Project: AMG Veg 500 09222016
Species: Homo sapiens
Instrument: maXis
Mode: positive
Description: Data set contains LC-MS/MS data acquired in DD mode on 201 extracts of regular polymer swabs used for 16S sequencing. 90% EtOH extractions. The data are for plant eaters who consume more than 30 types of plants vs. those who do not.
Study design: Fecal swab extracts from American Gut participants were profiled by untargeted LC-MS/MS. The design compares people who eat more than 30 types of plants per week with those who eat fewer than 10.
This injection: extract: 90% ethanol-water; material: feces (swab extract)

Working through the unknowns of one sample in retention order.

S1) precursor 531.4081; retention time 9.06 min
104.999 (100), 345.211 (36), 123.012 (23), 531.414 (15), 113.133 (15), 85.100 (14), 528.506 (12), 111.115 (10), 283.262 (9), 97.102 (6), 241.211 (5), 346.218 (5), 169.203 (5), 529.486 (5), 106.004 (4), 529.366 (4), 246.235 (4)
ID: Ion formula C30H59O5S+; adduct and structure open. This scan alone may not settle the call.

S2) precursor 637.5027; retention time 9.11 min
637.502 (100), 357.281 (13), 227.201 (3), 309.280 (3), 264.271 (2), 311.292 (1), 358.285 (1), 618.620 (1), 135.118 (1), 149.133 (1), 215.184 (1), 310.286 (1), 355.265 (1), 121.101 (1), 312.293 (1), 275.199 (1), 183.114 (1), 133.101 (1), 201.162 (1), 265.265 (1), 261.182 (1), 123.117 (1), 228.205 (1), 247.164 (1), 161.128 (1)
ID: Fragments with one fitting formula: 149.133 C11H17+, 133.101 C10H13+, 121.101 C9H13+.

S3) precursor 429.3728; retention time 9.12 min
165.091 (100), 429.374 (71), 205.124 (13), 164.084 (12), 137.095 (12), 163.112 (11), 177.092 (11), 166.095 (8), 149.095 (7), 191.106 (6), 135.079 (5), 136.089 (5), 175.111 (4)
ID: Ion C29H49O2+, likely [M+H]+ of C29H48O2; structure open. Likely class: Prenol lipids.
Peaks:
429.374: precursor
191.106: C12H15O2+
175.111: C12H15O+
165.091: C10H13O2+
164.084: C10H12O2+•
163.112: C11H15O+
149.095: C10H13O+
137.095: C9H13O+
Chance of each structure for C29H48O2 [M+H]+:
Cc1c(C)c2c(c(C)c1O)CCC(C)(C=CCC(C)CCCC(C)CCCC(C)C)O2: 30%
Cc1c(C)c2c(c(C)c1O)CCC(C)(CCCC(C)CCCC(C)CCC1CC1C)O2: 6%
C=C(C)C(CCC(C)CCCC(C)C)CCC1(C)CCc2c(C)c(O)c(C)c(C)c2O1: 3%
other: 61%

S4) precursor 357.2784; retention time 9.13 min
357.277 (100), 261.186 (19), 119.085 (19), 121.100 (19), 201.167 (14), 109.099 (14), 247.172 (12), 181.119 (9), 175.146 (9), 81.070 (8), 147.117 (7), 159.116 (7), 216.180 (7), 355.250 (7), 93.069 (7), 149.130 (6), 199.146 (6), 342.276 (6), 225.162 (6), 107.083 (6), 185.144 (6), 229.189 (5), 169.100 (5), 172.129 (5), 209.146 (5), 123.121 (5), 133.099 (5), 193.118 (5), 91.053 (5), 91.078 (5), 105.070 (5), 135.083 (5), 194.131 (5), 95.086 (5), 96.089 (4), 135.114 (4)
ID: Ion formula C24H37O2+; adduct and structure open.

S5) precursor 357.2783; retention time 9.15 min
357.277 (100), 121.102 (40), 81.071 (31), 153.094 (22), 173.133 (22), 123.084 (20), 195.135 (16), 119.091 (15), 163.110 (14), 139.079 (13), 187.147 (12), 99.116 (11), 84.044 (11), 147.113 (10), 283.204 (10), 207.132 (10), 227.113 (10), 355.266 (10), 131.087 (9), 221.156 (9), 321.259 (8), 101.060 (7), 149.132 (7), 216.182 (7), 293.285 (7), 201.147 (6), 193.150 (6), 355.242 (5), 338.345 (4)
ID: Ion formula C24H37O2+; adduct and structure open. This scan alone may not settle the call.

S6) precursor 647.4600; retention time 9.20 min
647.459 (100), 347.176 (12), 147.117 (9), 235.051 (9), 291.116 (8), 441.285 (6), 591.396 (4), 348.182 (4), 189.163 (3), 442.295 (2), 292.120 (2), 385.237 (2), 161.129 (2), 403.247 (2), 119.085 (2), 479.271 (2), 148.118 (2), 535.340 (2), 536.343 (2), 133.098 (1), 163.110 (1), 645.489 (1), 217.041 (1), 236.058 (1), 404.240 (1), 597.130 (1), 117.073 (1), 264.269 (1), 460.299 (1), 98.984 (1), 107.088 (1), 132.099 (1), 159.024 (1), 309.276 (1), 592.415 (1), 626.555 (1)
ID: [M+H]+ of C42H63O3P; best candidate, uncertain: Irgafos 168, CC(C)(C)c1ccc(OP(Oc2ccc(C(C)(C)C)cc2C(C)(C)C)Oc2ccc(C(C)(C)C)cc2C(C)(C)C)c(C(C)(C)C)c1. Likely class: Benzene and substituted derivatives.
Peaks:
647.459: precursor
591.396: C38H56O3P+ loss of C4H8
536.343: C34H49O3P+•
479.271: C30H40O3P+
347.176: C20H28O3P+
291.116: C23H15+
235.051: C12H12O3P+
189.163: C14H21+
147.117: C11H15+
119.085: C9H11+
Chance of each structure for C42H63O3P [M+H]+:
Irgafos 168, CC(C)(C)c1ccc(OP(Oc2ccc(C(C)(C)C)cc2C(C)(C)C)Oc2ccc(C(C)(C)C)cc2C(C)(C)C)c(C(C)(C)C)c1: 65%
tris[2-tert-butyl-4-(2-methylpropyl)phenyl] phosphite, CC(C)Cc1ccc(OP(Oc2ccc(CC(C)C)cc2C(C)(C)C)Oc2ccc(CC(C)C)cc2C(C)(C)C)c(C(C)(C)C)c1: 3%
other: 32%

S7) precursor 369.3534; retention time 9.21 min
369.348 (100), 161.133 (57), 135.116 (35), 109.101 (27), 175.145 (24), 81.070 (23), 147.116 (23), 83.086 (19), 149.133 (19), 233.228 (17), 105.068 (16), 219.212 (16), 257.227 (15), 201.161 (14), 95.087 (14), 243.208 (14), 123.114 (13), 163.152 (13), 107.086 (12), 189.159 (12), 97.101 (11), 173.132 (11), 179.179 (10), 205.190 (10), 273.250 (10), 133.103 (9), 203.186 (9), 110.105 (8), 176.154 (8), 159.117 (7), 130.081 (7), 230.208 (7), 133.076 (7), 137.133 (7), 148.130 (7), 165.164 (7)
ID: Fragments with one fitting formula: 165.164 C12H21+, 159.117 C12H15+, 147.116 C11H15+, 135.116 C10H15+, 133.076 C8H9N2+, 109.101 C8H13+, 107.086 C8H11+, 97.101 C7H13+, 81.070 C6H9+.

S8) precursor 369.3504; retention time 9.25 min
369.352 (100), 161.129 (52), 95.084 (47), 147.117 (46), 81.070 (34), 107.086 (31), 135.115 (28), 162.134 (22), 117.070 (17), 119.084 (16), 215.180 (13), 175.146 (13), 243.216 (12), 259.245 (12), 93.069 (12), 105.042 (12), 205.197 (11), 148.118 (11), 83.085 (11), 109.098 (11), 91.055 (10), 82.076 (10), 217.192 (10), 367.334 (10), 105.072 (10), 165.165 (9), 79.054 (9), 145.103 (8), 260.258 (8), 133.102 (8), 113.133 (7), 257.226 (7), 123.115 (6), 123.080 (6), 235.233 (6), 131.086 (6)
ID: Ion formula C27H45+; adduct and structure open. This scan alone may not settle the call.

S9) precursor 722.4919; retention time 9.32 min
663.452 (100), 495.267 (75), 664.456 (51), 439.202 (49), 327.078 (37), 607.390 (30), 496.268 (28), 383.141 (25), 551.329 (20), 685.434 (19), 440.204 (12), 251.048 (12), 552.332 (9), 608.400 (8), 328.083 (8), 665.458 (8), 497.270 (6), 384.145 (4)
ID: Tentative composition C44H69NO5P+.
Peaks:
663.452: C42H64O4P+ loss of C2H5NO
607.390: C38H56O4P+
551.329: C34H48O4P+
495.267: C30H40O4P+
439.202: C26H32O4P+
327.078: C18H16O4P+

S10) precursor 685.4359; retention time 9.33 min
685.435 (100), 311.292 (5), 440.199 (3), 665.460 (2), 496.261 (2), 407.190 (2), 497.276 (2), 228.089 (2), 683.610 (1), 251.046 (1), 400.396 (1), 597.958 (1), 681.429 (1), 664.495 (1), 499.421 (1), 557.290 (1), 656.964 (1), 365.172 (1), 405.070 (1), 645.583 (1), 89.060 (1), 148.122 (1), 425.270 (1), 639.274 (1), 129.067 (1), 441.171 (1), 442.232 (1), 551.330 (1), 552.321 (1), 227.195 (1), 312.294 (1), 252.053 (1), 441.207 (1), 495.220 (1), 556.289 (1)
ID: Ion formula C42H63NaO4P+; adduct and structure open. Another ion of the same compound would help confirm this.

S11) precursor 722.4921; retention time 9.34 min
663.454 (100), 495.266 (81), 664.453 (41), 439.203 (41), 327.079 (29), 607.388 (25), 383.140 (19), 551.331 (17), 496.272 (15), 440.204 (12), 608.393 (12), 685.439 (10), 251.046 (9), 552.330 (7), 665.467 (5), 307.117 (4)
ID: Tentative composition C44H69NO5P+.
Peaks:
665.467: C42H66O4P+ loss of C2H3NO
663.454: C42H64O4P+ loss of C2H5NO
607.388: C38H56O4P+
551.331: C34H48O4P+
495.266: C30H40O4P+
439.203: C26H32O4P+
383.140: C22H24O4P+
251.046: C12H12O4P+

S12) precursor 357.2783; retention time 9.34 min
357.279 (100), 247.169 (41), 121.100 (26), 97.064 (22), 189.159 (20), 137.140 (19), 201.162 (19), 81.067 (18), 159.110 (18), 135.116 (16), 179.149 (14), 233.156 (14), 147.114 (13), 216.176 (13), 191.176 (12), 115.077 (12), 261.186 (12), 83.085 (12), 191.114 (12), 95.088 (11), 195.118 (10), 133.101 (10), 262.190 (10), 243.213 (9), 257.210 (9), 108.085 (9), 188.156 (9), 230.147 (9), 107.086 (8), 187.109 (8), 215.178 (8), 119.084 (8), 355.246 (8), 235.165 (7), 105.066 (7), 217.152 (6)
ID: Tentative composition C24H37O2+.

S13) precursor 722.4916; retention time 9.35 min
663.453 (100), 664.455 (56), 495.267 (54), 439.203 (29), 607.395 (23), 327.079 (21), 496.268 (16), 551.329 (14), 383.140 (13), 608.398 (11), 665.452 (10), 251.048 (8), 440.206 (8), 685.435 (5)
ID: Tentative composition C44H69NO5P+.
Peaks:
663.453: C42H64O4P+ loss of C2H5NO
551.329: C34H48O4P+
495.267: C30H40O4P+
439.203: C26H32O4P+
383.140: C22H24O4P+

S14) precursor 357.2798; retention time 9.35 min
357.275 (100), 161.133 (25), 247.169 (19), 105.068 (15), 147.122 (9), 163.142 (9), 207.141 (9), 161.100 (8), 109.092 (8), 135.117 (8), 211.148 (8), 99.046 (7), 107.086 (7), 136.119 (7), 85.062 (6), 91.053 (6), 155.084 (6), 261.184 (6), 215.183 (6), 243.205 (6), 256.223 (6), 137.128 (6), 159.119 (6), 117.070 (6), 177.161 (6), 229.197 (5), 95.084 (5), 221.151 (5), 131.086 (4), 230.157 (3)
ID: Fragments with one fitting formula: 135.117 C10H15+, 131.086 C10H11+, 117.070 C9H9+, 107.086 C8H11+.

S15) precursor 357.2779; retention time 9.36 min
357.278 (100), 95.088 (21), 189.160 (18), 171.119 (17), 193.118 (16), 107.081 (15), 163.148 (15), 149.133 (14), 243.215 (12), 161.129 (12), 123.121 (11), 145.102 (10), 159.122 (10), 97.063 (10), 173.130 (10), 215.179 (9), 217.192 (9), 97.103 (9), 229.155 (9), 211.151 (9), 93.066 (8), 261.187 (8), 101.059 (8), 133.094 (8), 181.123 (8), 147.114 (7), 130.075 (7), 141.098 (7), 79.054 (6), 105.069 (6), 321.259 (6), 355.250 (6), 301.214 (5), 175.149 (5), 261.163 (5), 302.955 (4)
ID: Tentative composition C24H37O2+.

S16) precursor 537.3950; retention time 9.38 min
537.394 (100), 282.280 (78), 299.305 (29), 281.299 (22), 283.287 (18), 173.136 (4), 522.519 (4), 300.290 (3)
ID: Tentative composition C35H53O4+. This scan alone may not settle the call. Some main peaks are unassigned, so the spectrum may be mixed.
